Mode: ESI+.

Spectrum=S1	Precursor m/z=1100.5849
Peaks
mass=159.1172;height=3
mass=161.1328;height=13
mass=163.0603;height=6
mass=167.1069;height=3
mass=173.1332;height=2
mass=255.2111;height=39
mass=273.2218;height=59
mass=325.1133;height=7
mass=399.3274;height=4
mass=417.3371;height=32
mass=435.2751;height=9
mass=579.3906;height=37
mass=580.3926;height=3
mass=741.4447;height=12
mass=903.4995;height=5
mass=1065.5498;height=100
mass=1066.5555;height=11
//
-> C51H90NO24+; most likely C51H86O24 as [M+NH4]+. No structure assigned.
Possible structures for C51H86O24 [M+NH4]+ (probability): CC(CCC1(O)OC2CC3C4CCC5CC(OC6OC(CO)C(OC7OC(CO)C(O)C(O)C7O)C(O)C6OC6OC(CO)C(O)C(O)C6O)CCC5(C)C4CCC3(C)C2C1C)COC1OC(CO)C(O)C(O)C1O: 14% | Tomatoside A, CC(CCC1(O)OC2CC3C4CCC5CC(OC6OC(CO)C(OC7OC(CO)C(O)C(O)C7OC7OC(CO)C(O)C(O)C7O)C(O)C6O)CCC5(C)C4CCC3(C)C2C1C)COC1OC(CO)C(O)C(O)C1O: 14% | CC(CCC1(O)OC2CC3C4CCC5CC(OC6OC(CO)C(O)C(O)C6OC6OC(CO)C(O)C(O)C6O)CCC5(C)C4CCC3(C)C2C1C)COC1OC(CO)C(OC2OC(CO)C(O)C(O)C2O)C(O)C1O: 12% | CC(CCC1(O)OC2CC3C4CCC5CC(OC6OC(CO)C(O)C(O)C6OC6OC(CO)C(OC7OC(CO)C(O)C(O)C7O)C(O)C6O)CCC5(C)C4CCC3(C)C2C1C)COC1OC(CO)C(O)C(O)C1O: 11% | CC(CCC1(O)OC2CC3C4CCC5CC(OC6OC(CO)C(OC7OC(CO)C(O)C(OC8OC(CO)C(O)C(O)C8O)C7O)C(O)C6O)CCC5(C)C4CCC3(C)C2C1C)COC1OC(CO)C(O)C(O)C1O: 9% | something else: 40%
Peak formulas, by exact mass: 161.1328: C12H17+ | 163.0603: C6H11O5+ | 255.2111: C19H27+ | 273.2218: C19H29O+ | 325.1133: C12H21O10+ | 399.3274: C27H43O2+ | 417.3371: C27H45O3+ | 435.2751: C25H39O6+ | 741.4447: C39H65O13+ | 903.4995: C45H75O18+ | 1065.5498: C51H85O23+ (H2O + NH3 lost)

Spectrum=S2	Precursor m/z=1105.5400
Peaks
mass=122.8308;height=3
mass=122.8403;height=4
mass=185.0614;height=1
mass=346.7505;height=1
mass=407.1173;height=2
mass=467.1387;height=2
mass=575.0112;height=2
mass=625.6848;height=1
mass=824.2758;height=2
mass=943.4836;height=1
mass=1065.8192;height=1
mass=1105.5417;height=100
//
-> Composition C51H86NaO24+; not identified further. Another ion of the same compound would help confirm this.

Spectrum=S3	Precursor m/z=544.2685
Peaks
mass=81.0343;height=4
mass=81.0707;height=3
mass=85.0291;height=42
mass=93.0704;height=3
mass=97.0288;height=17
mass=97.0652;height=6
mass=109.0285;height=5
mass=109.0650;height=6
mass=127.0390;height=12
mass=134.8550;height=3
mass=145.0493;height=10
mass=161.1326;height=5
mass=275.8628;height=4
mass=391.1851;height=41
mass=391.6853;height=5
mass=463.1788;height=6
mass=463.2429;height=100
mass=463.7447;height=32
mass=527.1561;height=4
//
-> Small ions: 127.0390 C6H7O3+, 109.0650 C7H9O+, 97.0652 C6H9O+, 97.0288 C5H5O2+, 85.0291 C4H5O2+. Formula: undetermined. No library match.

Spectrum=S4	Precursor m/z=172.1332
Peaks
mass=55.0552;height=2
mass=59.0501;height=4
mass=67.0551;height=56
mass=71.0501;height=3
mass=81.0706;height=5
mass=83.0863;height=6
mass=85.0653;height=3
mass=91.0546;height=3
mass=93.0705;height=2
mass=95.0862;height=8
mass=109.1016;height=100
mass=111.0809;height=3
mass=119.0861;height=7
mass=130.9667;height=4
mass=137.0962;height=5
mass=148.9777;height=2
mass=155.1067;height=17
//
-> C9H18NO2+; most likely C9H14O2 as [M+NH4]+. No structure assigned.
Peak formulas, by exact mass: 67.0551: C5H7+ | 81.0706: C6H9+ (C3H9NO2 lost) | 83.0863: C6H11+ (C3H7NO2 lost) | 95.0862: C7H11+ (C2H7NO2 lost) | 109.1016: C8H13+ (CH5NO2 lost) | 119.0861: C9H11+ (2 H2O + NH3 lost) | 137.0962: C9H13O+ (H2O + NH3 lost) | 155.1067: C9H15O2+ (NH3 lost)

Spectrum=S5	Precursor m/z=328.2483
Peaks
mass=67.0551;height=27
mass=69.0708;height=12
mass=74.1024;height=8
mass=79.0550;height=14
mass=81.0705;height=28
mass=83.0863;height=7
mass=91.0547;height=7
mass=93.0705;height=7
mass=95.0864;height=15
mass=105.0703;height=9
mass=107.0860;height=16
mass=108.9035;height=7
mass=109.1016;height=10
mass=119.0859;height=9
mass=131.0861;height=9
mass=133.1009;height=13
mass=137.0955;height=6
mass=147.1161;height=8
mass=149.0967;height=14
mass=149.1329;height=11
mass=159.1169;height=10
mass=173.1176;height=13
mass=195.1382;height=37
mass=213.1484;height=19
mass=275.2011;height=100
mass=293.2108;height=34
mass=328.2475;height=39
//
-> C18H34NO4+; most likely C18H30O4 as [M+NH4]+. No structure assigned.
Peak formulas, by exact mass: 67.0551: C5H7+ | 69.0708: C5H9+ | 79.0550: C6H7+ | 81.0705: C6H9+ | 83.0863: C6H11+ | 91.0547: C7H7+ | 93.0705: C7H9+ | 95.0864: C7H11+ | 105.0703: C8H9+ | 107.0860: C8H11+ | 109.1016: C8H13+ | 119.0859: C9H11+ | 131.0861: C10H11+ | 133.1009: C10H13+ | 137.0955: C9H13O+ | 149.0967: C10H13O+ | 149.1329: C11H17+ | 159.1169: C12H15+ | 173.1176: C9H17O3+ | 195.1382: C12H19O2+ | 213.1484: C12H21O3+ | 275.2011: C18H27O2+ (2 H2O + NH3 lost) | 328.2475: C18H34NO4+ precursor

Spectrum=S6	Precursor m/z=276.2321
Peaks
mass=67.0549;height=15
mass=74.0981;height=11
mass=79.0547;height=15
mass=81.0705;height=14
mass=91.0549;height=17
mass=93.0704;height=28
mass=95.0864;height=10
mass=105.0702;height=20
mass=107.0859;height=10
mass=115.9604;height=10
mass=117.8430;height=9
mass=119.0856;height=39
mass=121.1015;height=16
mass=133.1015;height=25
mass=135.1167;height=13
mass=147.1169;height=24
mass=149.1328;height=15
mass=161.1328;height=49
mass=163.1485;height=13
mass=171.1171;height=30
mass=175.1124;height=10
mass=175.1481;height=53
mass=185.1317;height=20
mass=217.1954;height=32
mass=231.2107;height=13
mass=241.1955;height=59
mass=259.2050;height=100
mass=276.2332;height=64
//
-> Composition C18H30NO+; not identified further.
Peak formulas, by exact mass: 67.0549: C5H7+ | 79.0547: C6H7+ | 81.0705: C6H9+ | 91.0549: C7H7+ | 93.0704: C7H9+ | 95.0864: C7H11+ | 105.0702: C8H9+ | 107.0859: C8H11+ | 119.0856: C9H11+ | 121.1015: C9H13+ | 133.1015: C10H13+ | 135.1167: C10H15+ | 147.1169: C11H15+ | 149.1328: C11H17+ | 161.1328: C12H17+ | 163.1485: C12H19+ | 175.1124: C12H15O+ | 175.1481: C13H19+ | 217.1954: C16H25+ (C2H5NO lost) | 231.2107: C17H27+ (CH3NO lost) | 241.1955: C18H25+ (H2O + NH3 lost) | 276.2332: C18H30NO+ precursor

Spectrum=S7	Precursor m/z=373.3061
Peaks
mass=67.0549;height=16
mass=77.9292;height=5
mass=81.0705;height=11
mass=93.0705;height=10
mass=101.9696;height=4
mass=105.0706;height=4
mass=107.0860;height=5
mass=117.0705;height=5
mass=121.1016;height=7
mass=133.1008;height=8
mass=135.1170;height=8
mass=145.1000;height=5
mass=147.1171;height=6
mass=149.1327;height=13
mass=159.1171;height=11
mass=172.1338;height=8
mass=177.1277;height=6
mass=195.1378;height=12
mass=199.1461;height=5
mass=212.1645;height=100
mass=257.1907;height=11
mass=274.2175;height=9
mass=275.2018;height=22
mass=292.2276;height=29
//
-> Small ions: 172.1338 C9H18NO2+, 159.1171 C12H15+, 149.1327 C11H17+, 147.1171 C11H15+, 135.1170 C10H15+, 121.1016 C9H13+, 117.0705 C9H9+, 107.0860 C8H11+, 93.0705 C7H9+, 81.0705 C6H9+. Formula: undetermined. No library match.

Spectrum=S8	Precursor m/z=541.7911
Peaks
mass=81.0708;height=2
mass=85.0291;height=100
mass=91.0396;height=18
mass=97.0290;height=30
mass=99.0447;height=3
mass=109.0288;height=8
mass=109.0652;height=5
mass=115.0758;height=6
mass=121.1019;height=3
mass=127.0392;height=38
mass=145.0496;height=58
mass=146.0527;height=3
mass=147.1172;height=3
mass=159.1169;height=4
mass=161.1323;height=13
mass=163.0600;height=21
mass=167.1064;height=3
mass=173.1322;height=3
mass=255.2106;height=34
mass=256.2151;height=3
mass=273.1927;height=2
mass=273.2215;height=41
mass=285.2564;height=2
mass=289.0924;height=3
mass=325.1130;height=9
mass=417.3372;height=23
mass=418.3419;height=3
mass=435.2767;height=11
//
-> Small ions: 127.0392 C6H7O3+, 115.0758 C6H11O2+, 109.0652 C7H9O+, 109.0288 C6H5O2+, 97.0290 C5H5O2+, 91.0396 C3H7O3+, 85.0291 C4H5O2+. Formula: undetermined. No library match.

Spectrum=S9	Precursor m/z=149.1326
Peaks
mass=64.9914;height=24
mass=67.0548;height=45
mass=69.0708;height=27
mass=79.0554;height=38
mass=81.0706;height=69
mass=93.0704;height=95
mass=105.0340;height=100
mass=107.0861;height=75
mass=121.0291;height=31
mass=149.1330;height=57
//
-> Composition C11H17+; not identified further.
Peak formulas, by exact mass: 67.0548: C5H7+ (C6H10 lost) | 69.0708: C5H9+ (C6H8 lost) | 79.0554: C6H7+ (C5H10 lost) | 81.0706: C6H9+ (C5H8 lost) | 93.0704: C7H9+ (C4H8 lost) | 107.0861: C8H11+ (C3H6 lost) | 149.1330: C11H17+ precursor

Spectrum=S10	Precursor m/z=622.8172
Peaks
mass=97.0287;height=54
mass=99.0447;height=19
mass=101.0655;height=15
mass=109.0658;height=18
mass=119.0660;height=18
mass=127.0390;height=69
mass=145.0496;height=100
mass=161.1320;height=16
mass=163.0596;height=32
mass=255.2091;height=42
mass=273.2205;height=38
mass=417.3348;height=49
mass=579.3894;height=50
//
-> Small ions: 127.0390 C6H7O3+, 99.0447 C5H7O2+, 97.0287 C5H5O2+. Formula: undetermined. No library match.

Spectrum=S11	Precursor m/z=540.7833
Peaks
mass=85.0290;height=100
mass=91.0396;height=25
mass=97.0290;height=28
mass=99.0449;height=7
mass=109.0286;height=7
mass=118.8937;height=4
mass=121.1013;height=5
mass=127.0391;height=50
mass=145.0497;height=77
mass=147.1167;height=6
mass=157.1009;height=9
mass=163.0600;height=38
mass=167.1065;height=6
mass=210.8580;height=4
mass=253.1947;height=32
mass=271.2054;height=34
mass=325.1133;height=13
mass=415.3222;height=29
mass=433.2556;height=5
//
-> Small ions: 145.0497 C6H9O4+, 127.0391 C6H7O3+, 121.1013 C9H13+, 109.0286 C6H5O2+, 97.0290 C5H5O2+, 91.0396 C3H7O3+, 85.0290 C4H5O2+. Formula: undetermined. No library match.

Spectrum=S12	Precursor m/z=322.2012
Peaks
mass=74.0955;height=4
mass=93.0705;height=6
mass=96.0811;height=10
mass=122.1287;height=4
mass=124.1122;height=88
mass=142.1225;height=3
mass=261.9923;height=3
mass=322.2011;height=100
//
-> C18H28NO4+; most likely C18H27NO4 as [M+H]+. No structure assigned.
Peak formulas, by exact mass: 93.0705: C7H9+ | 96.0811: C6H10N+ | 124.1122: C8H14N+ | 322.2011: C18H28NO4+ precursor

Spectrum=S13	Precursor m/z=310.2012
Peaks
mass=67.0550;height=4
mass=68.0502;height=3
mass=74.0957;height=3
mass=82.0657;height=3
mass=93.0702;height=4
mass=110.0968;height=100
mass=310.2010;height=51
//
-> C17H28NO4+; most likely C17H27NO4 as [M+H]+. No structure assigned.
Peak formulas, by exact mass: 67.0550: C5H7+ | 110.0968: C7H12N+ | 310.2010: C17H28NO4+ precursor

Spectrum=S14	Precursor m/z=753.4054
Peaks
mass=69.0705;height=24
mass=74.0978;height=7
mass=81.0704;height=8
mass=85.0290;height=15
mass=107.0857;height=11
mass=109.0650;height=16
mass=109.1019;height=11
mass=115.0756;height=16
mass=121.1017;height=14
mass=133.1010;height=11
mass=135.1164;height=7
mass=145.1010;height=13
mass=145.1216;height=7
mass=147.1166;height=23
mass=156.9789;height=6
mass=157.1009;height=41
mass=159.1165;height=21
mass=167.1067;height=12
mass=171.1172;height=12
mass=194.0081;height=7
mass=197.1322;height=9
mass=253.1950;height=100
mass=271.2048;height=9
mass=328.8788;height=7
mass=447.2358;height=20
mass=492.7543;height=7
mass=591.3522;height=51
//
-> C39H61O14+; most likely C39H60O14 as [M+H]+. No structure assigned.
Peak formulas, by exact mass: 69.0705: C5H9+ | 81.0704: C6H9+ | 85.0290: C4H5O2+ | 107.0857: C8H11+ | 109.0650: C7H9O+ | 109.1019: C8H13+ | 115.0756: C6H11O2+ | 121.1017: C9H13+ | 133.1010: C10H13+ | 135.1164: C10H15+ | 145.1010: C11H13+ | 147.1166: C11H15+ | 157.1009: C12H13+ | 159.1165: C12H15+ | 167.1067: C10H15O2+ | 171.1172: C13H15+ | 197.1322: C15H17+ | 253.1950: C19H25+

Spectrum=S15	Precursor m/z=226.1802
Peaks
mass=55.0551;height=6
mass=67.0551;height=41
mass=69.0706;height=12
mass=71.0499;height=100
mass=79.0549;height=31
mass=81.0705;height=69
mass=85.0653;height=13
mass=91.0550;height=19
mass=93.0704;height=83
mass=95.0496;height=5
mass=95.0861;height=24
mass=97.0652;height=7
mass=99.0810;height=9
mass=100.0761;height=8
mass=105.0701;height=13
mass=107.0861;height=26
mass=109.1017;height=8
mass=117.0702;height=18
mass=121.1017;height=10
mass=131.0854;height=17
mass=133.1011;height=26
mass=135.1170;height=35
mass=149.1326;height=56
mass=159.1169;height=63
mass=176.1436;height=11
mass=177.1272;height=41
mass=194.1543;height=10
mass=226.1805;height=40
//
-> C13H24NO2+; most likely C13H23NO2 as [M+H]+. No structure assigned.
Peak formulas, by exact mass: 55.0551: C4H7+ | 67.0551: C5H7+ | 69.0706: C5H9+ | 71.0499: C4H7O+ | 79.0549: C6H7+ | 81.0705: C6H9+ | 85.0653: C5H9O+ | 91.0550: C7H7+ | 93.0704: C7H9+ | 95.0496: C6H7O+ | 95.0861: C7H11+ | 97.0652: C6H9O+ | 99.0810: C6H11O+ | 100.0761: C5H10NO+ | 105.0701: C8H9+ | 107.0861: C8H11+ | 109.1017: C8H13+ | 117.0702: C9H9+ | 121.1017: C9H13+ | 131.0854: C10H11+ (C3H13NO2 lost) | 133.1011: C10H13+ (C3H11NO2 lost) | 135.1170: C10H15+ (C3H9NO2 lost) | 149.1326: C11H17+ (C2H7NO2 lost) | 159.1169: C12H15+ (CH9NO2 lost) | 176.1436: C12H18N+ (CH6O2 lost) | 177.1272: C12H17O+ (CH7NO lost) | 194.1543: C12H20NO+ (CH4O lost) | 226.1805: C13H24NO2+ precursor

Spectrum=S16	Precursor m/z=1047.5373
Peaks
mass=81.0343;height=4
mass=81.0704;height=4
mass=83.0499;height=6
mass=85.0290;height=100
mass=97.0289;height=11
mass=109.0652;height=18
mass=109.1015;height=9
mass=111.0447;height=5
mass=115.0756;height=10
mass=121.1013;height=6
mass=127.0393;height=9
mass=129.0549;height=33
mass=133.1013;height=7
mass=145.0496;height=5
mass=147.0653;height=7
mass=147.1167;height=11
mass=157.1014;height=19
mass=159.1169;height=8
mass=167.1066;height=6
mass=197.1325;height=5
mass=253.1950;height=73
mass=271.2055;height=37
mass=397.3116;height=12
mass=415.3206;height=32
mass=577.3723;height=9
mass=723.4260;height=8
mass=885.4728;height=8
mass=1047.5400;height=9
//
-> C51H83O22+; most likely C51H84O23 as [M+H-H2O]+. No structure assigned. Class: Steroids and steroid derivatives.
Possible structures for C51H84O23 [M+H-H2O]+ (probability): CC(CCC1(O)OC2CC3C4CC=C5CC(OC6OC(COC7OC(CO)C(O)C(O)C7O)C(O)C(O)C6OC6OC(C)C(O)C(O)C6O)CCC5(C)C4CCC3(C)C2C1C)COC1OC(CO)C(O)C(O)C1O: 7% | Protodeltonin, CC(CCC1(O)OC2CC3C4CC=C5CC(OC6OC(CO)C(OC7OC(CO)C(O)C(O)C7O)C(O)C6OC6OC(C)C(O)C(O)C6O)CCC5(C)C4CCC3(C)C2C1C)COC1OC(CO)C(O)C(O)C1O: 4% | something else: 89%
Peak formulas, by exact mass: 81.0343: C5H5O+ | 81.0704: C6H9+ | 83.0499: C5H7O+ | 85.0290: C4H5O2+ | 97.0289: C5H5O2+ | 109.0652: C7H9O+ | 109.1015: C8H13+ | 111.0447: C6H7O2+ | 115.0756: C6H11O2+ | 121.1013: C9H13+ | 127.0393: C6H7O3+ | 129.0549: C6H9O3+ | 133.1013: C10H13+ | 145.0496: C6H9O4+ | 147.0653: C6H11O4+ | 147.1167: C11H15+ | 157.1014: C12H13+ | 159.1169: C12H15+ | 167.1066: C10H15O2+ | 197.1325: C15H17+ | 253.1950: C19H25+ | 271.2055: C19H27O+ | 397.3116: C27H41O2+ | 885.4728: C41H73O20+ | 1047.5400: C51H83O22+ precursor

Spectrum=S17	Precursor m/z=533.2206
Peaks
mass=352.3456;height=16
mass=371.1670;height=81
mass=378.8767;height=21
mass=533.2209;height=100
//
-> Ion formula probably C22H38NaO13+.

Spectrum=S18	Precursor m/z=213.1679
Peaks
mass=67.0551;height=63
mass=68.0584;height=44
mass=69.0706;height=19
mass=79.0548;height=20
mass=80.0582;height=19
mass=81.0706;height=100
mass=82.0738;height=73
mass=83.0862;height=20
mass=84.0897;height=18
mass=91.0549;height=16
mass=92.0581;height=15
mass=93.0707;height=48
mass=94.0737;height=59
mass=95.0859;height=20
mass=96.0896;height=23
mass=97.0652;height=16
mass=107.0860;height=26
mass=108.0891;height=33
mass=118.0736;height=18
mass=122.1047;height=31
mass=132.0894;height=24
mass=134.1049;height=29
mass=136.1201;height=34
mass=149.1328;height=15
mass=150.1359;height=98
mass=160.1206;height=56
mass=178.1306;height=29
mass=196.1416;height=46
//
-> Composition C12H22NO2+; not identified further. The selected precursor is its M+1 isotope peak.

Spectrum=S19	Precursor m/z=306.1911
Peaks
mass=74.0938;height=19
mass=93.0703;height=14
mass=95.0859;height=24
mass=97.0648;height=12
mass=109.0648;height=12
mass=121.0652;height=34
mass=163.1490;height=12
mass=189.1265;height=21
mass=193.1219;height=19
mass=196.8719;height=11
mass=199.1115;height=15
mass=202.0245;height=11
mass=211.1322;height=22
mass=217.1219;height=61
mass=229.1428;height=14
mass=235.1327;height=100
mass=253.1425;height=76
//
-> Composition C14H28NO6+; not identified further. Another ion of the same compound would help confirm this.
